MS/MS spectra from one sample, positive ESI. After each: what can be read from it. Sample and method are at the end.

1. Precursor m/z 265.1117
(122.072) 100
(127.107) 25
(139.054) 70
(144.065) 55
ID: Tentative composition C12H17N4OS+. Class: Diazines. Confidence 0.74. It comes off at 81 s.

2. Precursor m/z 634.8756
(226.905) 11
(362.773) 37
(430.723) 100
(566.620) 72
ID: Reads as inorganic or metal-containing ion. Confidence 0.65. It comes off at 81 s.

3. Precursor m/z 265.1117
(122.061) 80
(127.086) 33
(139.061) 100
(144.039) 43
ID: Tentatively Thiamine, Cc1ncc(C[n+]2csc(CCO)c2C)c(N)n1 (C12H17N4OS, [M]+). This scan alone may not settle the call. Confidence 0.61. It comes off at 82 s.
Structure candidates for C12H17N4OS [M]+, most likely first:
- 0.61 Thiamine, Cc1ncc(C[n+]2csc(CCO)c2C)c(N)n1
- 0.04 Cc1nc(N)cc(C[n+]2csc(CCO)c2C)n1
- 0.35 something else

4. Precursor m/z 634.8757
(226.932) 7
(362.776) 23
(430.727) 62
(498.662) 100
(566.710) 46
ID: Reads as inorganic or metal-containing ion. Confidence 0.65. It comes off at 82 s.

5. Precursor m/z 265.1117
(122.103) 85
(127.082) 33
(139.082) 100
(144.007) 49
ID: Tentative composition C12H17N4OS+. This scan alone may not settle the call. Some main peaks are unassigned, so the spectrum may be mixed. It comes off at 83 s.

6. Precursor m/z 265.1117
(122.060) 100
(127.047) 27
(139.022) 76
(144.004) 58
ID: Tentatively Thiamine, Cc1ncc(C[n+]2csc(CCO)c2C)c(N)n1 (C12H17N4OS, [M]+). This scan alone may not settle the call. Confidence 0.61. It comes off at 84 s.
Structure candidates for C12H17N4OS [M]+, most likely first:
- 0.61 Thiamine, Cc1ncc(C[n+]2csc(CCO)c2C)c(N)n1
- 0.04 Cc1nc(N)cc(C[n+]2csc(CCO)c2C)n1
- 0.35 something else

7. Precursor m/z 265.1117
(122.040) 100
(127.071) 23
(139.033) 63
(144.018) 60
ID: Tentative composition C12H17N4OS+. This scan alone may not settle the call. Some main peaks are unassigned, so the spectrum may be mixed. It comes off at 85 s.

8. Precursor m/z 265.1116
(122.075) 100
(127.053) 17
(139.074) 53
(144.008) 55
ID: Tentatively Thiamine, Cc1ncc(C[n+]2csc(CCO)c2C)c(N)n1 (C12H17N4OS, [M]+). Confidence 0.66. It comes off at 86 s.
Structure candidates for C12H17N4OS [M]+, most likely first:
- 0.66 Thiamine, Cc1ncc(C[n+]2csc(CCO)c2C)c(N)n1
- 0.34 something else

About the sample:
Sample origin: Thalassiosira pseudonana
Mass spectrometer: Thermo Scientific LTQ FT Ultra
Study design: The study characterizes dissolved organic matter produced by the diatom Thalassiosira pseudonana using untargeted metabolomics. It profiles both intracellular (endo) and extracellular (exo) metabolites.
Sample: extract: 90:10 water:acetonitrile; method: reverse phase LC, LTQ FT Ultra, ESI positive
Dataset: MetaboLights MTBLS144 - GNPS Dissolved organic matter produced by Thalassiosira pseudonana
Keywords: Thalassiosira pseudonana
